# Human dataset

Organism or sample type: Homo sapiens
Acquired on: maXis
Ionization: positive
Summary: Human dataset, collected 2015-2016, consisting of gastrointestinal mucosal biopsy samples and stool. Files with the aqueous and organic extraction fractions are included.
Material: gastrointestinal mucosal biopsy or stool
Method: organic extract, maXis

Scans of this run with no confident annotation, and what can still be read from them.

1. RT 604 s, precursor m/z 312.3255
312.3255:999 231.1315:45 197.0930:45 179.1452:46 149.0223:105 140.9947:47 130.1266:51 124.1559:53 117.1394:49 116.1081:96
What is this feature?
Tentative composition C20H42NO+. This scan alone may not settle the call.

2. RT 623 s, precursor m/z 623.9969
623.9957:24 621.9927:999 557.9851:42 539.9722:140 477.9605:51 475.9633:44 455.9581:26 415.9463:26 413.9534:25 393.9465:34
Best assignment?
Reads as inorganic or metal-containing ion. Estimated probability 0.80.

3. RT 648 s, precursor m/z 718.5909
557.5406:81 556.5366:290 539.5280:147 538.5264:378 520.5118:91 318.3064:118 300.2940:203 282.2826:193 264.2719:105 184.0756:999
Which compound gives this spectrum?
Mass differences fit C6H10O5 to 556.5366, C6H12O6 to 538.5264.

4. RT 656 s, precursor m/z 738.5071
736.5319:132 599.4958:204 598.4905:620[C35H69NO4P+] 597.4838:999 595.4701:154 186.0758:153 184.0726:698[C5H15NO4P+] 175.1504:150 159.1171:131[C12H15+] 133.1000:199[C10H13+]
Best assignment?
Tentative composition C41H73NO8P+. Class: Glycerophospholipids. Estimated probability 0.83.

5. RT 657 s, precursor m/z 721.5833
666.4839:179 542.4877:331 539.5240:53 538.5204:93[C34H68NO3+] 455.2346:50 264.2678:106[C18H34N+] 185.0743:238 184.0726:999[C5H15NO4P+] 146.9808:57 125.1413:54
Best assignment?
Probably PC O-31:1, C39H78NO7P, as [M+NH4]+. Estimated probability 0.74.

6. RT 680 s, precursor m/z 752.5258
752.5263:132[precursor] 750.6205:58 693.4479:112[C39H66O8P+] 609.4901:52 569.4624:98 547.4808:51 185.0773:58 184.0747:999 146.9825:197 125.0027:47
What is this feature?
Tentative composition C42H75NO8P+. Estimated probability 0.50.

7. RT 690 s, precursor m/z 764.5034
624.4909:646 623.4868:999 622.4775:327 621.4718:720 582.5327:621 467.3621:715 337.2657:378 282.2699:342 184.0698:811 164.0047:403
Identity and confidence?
Mass differences fit C2H8NO4P to 623.4868.

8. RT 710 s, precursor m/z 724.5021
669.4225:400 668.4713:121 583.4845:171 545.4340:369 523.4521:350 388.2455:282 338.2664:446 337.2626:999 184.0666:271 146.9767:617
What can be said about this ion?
Mass differences fit C2H8NO4P to 583.4845.

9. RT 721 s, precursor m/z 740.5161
738.4991:216 695.4568:189 599.4983:266 597.4812:223 576.5059:106 575.5004:154[C37H67O4+] 313.2697:130 264.2633:103 184.0719:999[C5H15NO4P+] 164.0079:472
Identity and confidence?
Tentative composition C41H75NO8P+. Class: Glycerophospholipids. Estimated probability 0.74.

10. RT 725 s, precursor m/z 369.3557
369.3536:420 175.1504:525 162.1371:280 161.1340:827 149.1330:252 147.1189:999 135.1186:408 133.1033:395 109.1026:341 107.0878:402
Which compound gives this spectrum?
Fragments with one fitting formula: 149.1330 C11H17+.

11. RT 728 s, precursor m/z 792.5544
653.5374:41 652.5353:110 651.5299:229 351.2153:43[C20H31O5+] 265.2546:48[C18H33O+] 238.0826:92[C8H17NO5P+] 185.1324:40 185.0744:86 184.0727:999[C5H15NO4P+] 124.9996:49[C2H6O4P+]
Identity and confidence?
Tentative composition C45H79NO8P+. Class: Glycerophospholipids. Estimated probability 0.88.

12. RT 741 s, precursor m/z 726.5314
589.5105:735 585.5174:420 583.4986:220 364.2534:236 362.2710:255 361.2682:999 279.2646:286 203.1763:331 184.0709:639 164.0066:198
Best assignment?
Mass differences fit C2H8NO4P to 585.5174.

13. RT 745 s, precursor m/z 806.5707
806.5701:724[precursor] 749.4977:71 748.4988:228 747.4965:534[C41H73NaO8P+] 624.5076:295 623.5032:699 602.5253:105 601.5206:333 184.0740:293 146.9828:999
Which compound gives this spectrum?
Tentative composition C44H82NNaO8P+. Class: Glycerophospholipids. Estimated probability 0.74.

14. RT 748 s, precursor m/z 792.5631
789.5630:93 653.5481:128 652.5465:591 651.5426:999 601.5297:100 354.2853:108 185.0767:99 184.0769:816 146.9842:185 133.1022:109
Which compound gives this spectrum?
Mass differences fit C2H8NO4P to 651.5426. Fragments with one fitting formula: 133.1022 C10H13+.

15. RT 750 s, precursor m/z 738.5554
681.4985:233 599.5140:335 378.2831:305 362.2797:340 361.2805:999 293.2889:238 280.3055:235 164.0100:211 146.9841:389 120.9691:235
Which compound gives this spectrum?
No confident match or formula.

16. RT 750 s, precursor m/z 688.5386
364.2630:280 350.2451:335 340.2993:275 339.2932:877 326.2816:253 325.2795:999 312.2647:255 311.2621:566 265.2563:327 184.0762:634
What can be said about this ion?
Unknown.

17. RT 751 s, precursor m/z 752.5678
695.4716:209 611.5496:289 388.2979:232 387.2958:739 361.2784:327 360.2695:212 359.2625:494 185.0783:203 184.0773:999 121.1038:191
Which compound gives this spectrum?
Mass differences fit C2H8NO4P to 611.5496.

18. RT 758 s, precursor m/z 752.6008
390.3300:229 390.2972:476 387.3080:236[C22H43O5+] 364.3099:293 363.3069:999[C27H39+] 361.2876:298[C27H37+] 337.2853:200 305.3063:217 184.0832:470 145.1112:321
What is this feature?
Tentatively the lipid HexCer 38:2;O3 (C44H83NO9, [M+H-H2O]+). Estimated probability 0.58.

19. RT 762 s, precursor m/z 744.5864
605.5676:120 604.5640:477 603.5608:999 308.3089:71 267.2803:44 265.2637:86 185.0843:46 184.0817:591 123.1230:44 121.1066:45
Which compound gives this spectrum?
Likely formula C42H82NO7P ([M+H]+, ion C42H83NO7P+). Estimated probability 0.80.

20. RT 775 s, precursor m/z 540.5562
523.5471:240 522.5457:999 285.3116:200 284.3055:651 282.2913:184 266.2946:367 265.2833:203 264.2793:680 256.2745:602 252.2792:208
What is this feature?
Mass differences fit H2O to 522.5457.

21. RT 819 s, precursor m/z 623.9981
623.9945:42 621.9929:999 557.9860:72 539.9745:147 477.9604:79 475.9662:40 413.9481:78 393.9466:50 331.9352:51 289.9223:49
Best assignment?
Reads as inorganic or metal-containing ion. Estimated probability 0.80.

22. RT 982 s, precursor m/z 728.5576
392.2906:260[C20H43NO4P+] 390.2791:155 340.2907:128 339.2869:247[C21H39O3+] 338.2769:359 337.2737:999[C21H37O3+] 307.2989:180[C21H39O+] 294.3122:151 263.2449:116 184.0734:354[C5H15NO4P+]
Best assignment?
Likely formula C41H78NO7P ([M+H]+, ion C41H79NO7P+). Class: Glycerophospholipids. Estimated probability 0.97.

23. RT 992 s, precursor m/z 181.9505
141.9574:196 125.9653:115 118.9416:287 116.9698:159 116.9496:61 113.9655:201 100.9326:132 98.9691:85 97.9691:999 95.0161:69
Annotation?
Reads as inorganic or metal-containing ion. Estimated probability 0.80.
